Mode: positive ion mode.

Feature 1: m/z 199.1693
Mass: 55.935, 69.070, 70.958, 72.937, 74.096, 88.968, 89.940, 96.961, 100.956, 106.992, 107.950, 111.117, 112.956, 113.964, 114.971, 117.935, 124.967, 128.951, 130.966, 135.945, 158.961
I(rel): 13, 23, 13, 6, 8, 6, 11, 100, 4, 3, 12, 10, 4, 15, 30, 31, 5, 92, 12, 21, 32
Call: By mass alone: 111.117 C8H15+, 69.070 C5H9+. RT = 0.8 min

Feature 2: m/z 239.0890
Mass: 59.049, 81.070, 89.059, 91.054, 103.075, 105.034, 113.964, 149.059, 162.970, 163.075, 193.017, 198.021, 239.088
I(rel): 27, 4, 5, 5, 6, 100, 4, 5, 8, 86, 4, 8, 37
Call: By mass alone: 59.049 C3H7O+. RT = 0.8 min

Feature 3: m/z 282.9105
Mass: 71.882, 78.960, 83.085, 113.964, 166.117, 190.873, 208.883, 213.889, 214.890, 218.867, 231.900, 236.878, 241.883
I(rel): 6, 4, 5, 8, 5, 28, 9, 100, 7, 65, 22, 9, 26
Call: Reads as inorganic or metal-containing ion. RT = 0.8 min

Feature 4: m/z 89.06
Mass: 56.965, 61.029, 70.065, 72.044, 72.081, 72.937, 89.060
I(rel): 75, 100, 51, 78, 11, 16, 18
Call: By mass alone: 61.029 C2H5O2+. RT = 0.8 min

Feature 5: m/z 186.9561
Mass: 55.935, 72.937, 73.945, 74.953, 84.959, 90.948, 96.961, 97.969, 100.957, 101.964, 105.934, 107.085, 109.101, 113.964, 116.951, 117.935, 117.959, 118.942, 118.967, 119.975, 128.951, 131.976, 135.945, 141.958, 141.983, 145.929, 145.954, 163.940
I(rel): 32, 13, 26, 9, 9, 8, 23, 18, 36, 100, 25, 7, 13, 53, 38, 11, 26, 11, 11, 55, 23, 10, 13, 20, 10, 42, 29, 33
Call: Reads as inorganic or metal-containing ion. RT = 0.8 min

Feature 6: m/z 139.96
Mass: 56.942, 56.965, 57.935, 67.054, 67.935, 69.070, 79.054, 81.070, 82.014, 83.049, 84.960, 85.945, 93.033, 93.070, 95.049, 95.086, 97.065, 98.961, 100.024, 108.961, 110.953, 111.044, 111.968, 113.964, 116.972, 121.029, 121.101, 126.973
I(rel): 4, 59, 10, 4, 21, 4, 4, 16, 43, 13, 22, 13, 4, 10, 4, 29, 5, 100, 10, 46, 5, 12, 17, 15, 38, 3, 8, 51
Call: Reads as inorganic or metal-containing ion. A better scan would help confirm this. RT = 0.9 min

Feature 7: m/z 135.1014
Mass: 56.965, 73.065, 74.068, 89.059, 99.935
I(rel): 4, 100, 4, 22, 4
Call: By mass alone: 89.059 C4H9O2+. Often a marker: 89.059 (polyethylene glycol unit); isomers are possible. RT = 0.9 min

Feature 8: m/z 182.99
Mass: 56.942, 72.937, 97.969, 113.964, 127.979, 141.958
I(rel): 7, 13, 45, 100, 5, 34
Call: Reads as inorganic or metal-containing ion. RT = 0.9 min

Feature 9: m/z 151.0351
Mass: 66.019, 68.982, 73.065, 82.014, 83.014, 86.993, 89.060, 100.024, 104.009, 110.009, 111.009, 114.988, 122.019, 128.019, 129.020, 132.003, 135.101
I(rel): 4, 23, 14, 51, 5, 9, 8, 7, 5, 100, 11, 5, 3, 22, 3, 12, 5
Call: No annotation. RT = 0.9 min

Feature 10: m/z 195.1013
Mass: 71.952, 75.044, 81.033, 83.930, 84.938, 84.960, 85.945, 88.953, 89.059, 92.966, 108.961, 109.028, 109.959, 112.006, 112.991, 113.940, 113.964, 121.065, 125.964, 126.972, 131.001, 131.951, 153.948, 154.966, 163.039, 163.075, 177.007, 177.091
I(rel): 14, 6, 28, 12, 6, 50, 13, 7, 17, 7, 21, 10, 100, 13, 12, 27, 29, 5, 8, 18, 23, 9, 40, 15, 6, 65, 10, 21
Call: By mass alone: 89.059 C4H9O2+, 75.044 C3H7O2+. Often a marker: 89.059 (polyethylene glycol unit); isomers are possible. RT = 1.0 min

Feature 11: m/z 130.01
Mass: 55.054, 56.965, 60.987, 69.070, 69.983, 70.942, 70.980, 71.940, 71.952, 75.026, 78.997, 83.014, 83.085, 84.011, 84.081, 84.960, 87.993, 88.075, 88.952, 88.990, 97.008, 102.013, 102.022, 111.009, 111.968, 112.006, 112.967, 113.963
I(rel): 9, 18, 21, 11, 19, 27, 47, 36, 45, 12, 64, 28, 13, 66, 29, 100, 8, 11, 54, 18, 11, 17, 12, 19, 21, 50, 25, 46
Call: Reads as calcium adduct ion (CaC7H6+). RT = 1.0 min

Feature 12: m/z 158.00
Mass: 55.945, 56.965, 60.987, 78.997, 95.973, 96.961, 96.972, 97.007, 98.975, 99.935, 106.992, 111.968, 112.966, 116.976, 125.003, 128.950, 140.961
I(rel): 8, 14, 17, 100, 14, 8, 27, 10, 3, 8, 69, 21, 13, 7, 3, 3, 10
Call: Reads as inorganic or metal-containing ion. RT = 1.1 min

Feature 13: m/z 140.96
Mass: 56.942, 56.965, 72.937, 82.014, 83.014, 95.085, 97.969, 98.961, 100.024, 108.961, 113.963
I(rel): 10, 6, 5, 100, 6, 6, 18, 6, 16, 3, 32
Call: Reads as inorganic or metal-containing ion. RT = 1.1 min

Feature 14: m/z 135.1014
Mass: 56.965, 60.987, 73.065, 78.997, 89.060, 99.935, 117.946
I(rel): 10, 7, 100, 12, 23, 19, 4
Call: By mass alone: 89.060 C4H9O2+. Often a marker: 89.060 (polyethylene glycol unit); isomers are possible. RT = 1.1 min

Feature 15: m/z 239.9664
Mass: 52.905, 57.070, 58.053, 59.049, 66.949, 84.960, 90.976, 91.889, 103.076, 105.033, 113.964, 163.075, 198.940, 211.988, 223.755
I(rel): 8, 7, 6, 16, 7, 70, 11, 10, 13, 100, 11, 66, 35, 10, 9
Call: Reads as inorganic or metal-containing ion. A better scan would help confirm this. RT = 1.1 min

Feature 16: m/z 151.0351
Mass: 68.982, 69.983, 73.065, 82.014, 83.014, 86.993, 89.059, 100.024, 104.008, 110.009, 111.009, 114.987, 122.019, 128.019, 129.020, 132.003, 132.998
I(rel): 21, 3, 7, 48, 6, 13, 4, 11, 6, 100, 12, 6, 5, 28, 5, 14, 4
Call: Not annotated. RT = 1.1 min

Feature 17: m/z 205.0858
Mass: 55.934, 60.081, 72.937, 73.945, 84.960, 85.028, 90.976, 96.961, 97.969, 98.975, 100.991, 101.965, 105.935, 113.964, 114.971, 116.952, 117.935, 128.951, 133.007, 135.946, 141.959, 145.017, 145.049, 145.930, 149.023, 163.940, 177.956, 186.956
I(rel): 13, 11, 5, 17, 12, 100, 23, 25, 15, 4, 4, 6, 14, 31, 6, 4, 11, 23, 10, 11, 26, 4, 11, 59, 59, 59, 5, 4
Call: By mass alone: 60.081 C3H10N+. RT = 1.1 min

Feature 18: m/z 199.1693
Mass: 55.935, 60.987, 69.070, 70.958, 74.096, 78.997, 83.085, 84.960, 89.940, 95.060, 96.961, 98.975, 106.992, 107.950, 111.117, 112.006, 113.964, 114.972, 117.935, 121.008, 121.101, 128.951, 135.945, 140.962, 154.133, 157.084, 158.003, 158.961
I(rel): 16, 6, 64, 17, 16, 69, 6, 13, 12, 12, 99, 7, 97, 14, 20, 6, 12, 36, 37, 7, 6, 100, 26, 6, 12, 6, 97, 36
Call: By mass alone: 111.117 C8H15+, 83.085 C6H11+, 69.070 C5H9+. RT = 1.1 min

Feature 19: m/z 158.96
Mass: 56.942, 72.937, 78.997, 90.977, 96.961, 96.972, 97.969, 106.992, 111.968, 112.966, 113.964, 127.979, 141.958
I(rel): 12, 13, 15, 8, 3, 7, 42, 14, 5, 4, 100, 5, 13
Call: Reads as inorganic or metal-containing ion. RT = 1.1 min

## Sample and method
Listed for the study as a whole: Bacteria, Fungi
MS platform: Q Exactive Plus
This injection: material: surface swab extract (ethanol) of wetted wood coupon; extract: ethanol swab extract; method: reverse phase LC-MS/MS, Q Exactive Plus
Title: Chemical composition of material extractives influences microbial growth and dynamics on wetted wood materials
